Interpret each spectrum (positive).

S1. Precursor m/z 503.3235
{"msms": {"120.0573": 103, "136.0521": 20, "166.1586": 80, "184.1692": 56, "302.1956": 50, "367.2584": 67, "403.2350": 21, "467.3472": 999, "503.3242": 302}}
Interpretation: Precursor loses HCl to 467.3472. By mass alone: 166.1586 C11H20N+. Retention 15.8 min.

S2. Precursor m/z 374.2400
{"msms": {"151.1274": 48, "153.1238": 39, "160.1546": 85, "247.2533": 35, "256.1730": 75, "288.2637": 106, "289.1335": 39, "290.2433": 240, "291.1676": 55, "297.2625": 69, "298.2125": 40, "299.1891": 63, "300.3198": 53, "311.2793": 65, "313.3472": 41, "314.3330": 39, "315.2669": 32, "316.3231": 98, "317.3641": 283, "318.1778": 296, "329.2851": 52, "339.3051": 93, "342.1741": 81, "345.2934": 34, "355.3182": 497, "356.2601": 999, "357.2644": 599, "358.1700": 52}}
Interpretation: Precursor loses C4H8 to 318.1778. By mass alone: 160.1546 C6H18N5+. Retention 8.4 min.

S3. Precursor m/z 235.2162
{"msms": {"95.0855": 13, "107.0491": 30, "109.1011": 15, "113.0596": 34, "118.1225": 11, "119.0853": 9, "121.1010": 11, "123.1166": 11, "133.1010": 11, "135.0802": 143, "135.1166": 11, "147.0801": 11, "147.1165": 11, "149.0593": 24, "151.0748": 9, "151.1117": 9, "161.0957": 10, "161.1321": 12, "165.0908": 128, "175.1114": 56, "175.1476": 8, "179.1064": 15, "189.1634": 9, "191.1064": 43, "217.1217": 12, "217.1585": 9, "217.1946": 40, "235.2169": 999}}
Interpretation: By mass alone: 161.1321 C12H17+, 147.1165 C11H15+, 135.1166 C10H15+, 133.1010 C10H13+, 123.1166 C9H15+, 121.1010 C9H13+, 109.1011 C8H13+, 95.0855 C7H11+. Retention 11.1 min.

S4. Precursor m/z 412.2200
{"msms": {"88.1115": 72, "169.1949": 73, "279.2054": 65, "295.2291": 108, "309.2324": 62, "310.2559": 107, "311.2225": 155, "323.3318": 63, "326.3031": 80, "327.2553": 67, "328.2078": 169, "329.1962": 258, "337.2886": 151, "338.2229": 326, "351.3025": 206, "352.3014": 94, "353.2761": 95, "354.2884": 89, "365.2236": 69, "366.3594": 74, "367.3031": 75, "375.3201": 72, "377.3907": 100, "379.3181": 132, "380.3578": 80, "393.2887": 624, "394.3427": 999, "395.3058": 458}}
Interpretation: By mass alone: 169.1949 C12H25+, 88.1115 C5H14N+. Retention 8.6 min.

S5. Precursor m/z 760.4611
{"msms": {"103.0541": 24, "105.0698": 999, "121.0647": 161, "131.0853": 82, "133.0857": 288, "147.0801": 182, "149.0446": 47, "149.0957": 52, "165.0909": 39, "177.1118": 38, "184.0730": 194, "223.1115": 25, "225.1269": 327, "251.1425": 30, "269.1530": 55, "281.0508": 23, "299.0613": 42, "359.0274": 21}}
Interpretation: By mass alone: 133.0857 C6H13O3+, 131.0853 C10H11+, 121.0647 C8H9O+, 105.0698 C8H9+. Commonly read as 133.0857 (polyethylene glycol unit), though other structures fit. Retention 13.3 min.

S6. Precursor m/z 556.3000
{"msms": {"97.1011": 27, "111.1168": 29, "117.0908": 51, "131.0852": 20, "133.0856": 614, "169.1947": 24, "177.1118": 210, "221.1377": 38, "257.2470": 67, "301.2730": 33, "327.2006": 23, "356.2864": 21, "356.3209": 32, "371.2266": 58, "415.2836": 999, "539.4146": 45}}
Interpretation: Precursor loses C2H8NO4P to 415.2836. By mass alone: 117.0908 C6H13O2+. Retention 18.1 min.

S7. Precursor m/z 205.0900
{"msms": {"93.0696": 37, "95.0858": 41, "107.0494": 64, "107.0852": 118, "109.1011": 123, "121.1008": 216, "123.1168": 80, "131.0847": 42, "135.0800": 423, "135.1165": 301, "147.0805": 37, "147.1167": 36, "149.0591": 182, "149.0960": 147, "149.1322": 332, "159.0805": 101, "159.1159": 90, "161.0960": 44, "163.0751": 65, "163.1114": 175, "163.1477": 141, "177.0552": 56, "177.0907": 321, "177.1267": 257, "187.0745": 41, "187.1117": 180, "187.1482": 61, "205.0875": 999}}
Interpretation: By mass alone: 159.1159 C12H15+, 131.0847 C10H11+, 123.1168 C9H15+, 109.1011 C8H13+, 95.0858 C7H11+. Retention 14.8 min.

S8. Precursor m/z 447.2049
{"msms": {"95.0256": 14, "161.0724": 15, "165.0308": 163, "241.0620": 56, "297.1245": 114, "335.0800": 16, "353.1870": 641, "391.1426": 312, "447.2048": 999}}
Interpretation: Precursor loses C4H8 to 391.1426. Candidate ion formulas, none certain: C21H37O6P2+, score 0.31. Retention 10.9 min.

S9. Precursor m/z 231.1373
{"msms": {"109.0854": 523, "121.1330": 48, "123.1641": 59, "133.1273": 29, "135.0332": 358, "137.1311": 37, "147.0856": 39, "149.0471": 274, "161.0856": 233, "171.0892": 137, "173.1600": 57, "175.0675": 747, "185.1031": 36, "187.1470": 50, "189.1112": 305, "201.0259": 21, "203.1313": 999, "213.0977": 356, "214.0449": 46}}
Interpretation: Ion formula C15H19O2+; adduct and structure open. This scan alone may not settle the call. Much of the strong signal is not assigned to this ion. Retention 9.2 min.

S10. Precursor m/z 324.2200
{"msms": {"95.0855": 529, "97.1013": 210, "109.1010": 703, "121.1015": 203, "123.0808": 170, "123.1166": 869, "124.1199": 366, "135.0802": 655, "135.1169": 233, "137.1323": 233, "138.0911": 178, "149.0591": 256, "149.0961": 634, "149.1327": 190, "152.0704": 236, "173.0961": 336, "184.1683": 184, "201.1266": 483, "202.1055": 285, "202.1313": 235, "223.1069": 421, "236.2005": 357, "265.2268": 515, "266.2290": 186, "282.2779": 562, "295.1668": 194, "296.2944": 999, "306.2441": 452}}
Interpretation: By mass alone: 149.1327 C11H17+, 137.1323 C10H17+, 135.1169 C10H15+, 123.1166 C9H15+, 121.1015 C9H13+, 109.1010 C8H13+, 97.1013 C7H13+, 95.0855 C7H11+. Retention 14.0 min.

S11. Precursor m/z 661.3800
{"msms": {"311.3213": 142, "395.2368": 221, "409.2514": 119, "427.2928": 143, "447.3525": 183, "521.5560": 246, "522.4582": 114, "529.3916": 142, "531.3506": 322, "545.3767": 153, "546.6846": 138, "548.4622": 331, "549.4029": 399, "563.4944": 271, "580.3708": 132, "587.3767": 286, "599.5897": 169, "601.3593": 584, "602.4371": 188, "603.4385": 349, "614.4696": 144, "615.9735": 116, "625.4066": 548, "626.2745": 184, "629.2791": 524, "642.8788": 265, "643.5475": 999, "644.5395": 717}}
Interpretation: Precursor loses HCl to 625.4066, C2H4O2 to 601.3593. Retention 9.2 min.

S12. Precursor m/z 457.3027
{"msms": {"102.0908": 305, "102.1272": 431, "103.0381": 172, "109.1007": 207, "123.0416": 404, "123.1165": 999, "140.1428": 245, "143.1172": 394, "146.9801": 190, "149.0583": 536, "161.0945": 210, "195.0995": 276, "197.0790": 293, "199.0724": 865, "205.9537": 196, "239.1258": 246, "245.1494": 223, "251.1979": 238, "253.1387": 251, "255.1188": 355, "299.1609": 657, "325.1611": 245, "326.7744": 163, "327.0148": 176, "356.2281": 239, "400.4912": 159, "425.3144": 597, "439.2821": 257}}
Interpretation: By mass alone: 140.1428 C9H18N+, 123.1165 C9H15+, 109.1007 C8H13+, 103.0381 C4H7O3+, 102.1272 C6H16N+. Retention 14.2 min.

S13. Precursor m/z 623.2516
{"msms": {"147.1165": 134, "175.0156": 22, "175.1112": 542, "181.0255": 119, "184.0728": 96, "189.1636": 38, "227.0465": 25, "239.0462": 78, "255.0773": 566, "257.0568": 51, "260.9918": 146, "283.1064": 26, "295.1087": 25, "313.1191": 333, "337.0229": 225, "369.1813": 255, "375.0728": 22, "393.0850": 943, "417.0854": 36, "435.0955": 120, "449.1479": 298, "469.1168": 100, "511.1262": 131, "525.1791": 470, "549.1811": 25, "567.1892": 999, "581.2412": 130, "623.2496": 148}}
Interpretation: Precursor loses C2H2O to 581.2412, C4H8 to 567.1892. By mass alone: 147.1165 C11H15+. Candidate ion formulas, none certain: C31H45O9P2+, score 0.12. Retention 17.1 min.

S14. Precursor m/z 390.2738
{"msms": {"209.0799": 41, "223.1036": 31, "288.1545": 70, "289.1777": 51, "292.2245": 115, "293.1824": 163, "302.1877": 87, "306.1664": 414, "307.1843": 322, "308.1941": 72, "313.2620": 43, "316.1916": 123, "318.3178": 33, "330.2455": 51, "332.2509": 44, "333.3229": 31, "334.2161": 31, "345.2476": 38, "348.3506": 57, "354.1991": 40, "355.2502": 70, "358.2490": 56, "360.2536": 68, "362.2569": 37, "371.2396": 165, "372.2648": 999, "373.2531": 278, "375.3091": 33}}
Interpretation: Precursor loses H2O to 372.2648. Ion formula probably C22H36N3O3+. Retention 8.5 min.

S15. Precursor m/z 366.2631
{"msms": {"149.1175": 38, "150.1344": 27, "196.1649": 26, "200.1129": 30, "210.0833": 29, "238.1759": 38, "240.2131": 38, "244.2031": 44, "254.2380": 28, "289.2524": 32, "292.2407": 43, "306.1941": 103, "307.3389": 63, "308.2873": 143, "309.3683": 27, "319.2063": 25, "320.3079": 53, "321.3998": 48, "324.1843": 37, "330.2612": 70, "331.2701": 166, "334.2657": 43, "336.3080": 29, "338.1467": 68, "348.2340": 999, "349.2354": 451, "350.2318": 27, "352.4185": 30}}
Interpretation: Ion formula probably C21H36NO4+. Much of the strong signal is not assigned to this ion. Retention 14.2 min.

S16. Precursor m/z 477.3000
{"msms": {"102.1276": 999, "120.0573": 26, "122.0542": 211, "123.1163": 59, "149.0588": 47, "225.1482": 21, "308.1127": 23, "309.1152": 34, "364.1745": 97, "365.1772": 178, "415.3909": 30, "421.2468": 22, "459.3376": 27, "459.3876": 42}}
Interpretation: By mass alone: 123.1163 C9H15+, 102.1276 C6H16N+. Retention 17.9 min.

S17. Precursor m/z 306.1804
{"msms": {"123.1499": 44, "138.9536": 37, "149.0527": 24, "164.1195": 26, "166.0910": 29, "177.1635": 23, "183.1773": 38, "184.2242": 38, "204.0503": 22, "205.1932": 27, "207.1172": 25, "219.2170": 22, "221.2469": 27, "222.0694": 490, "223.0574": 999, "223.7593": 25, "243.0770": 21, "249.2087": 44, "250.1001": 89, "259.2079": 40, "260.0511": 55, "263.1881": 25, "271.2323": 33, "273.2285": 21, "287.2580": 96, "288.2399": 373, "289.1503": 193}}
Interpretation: Ion formula probably C16H24N3O3+. This scan alone may not settle the call. Much of the strong signal is not assigned to this ion. Retention 12.7 min.

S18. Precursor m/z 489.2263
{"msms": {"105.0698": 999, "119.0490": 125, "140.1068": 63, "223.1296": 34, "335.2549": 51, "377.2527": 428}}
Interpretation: By mass alone: 140.1068 C8H14NO+, 105.0698 C8H9+. Retention 16.7 min.

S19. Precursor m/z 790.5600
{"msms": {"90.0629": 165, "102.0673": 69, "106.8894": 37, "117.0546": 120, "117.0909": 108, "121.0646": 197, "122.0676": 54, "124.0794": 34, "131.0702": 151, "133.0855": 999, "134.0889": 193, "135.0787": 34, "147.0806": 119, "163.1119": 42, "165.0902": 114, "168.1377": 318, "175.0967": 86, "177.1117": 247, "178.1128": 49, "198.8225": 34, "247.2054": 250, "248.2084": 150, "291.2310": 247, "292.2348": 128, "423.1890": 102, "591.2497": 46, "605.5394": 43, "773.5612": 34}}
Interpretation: By mass alone: 131.0702 C6H11O3+, 121.0646 C8H9O+, 117.0909 C6H13O2+, 117.0546 C5H9O3+. Retention 12.8 min.

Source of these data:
Sample origin: Homo sapiens
Acquired on: LTQ Orbitrap Velos
Sample: treatment: mock infection (control); method: lipidomics LC-MS/MS, HSST3 column, positive mode; time: 48 h; material: primary lung fibroblasts
Study: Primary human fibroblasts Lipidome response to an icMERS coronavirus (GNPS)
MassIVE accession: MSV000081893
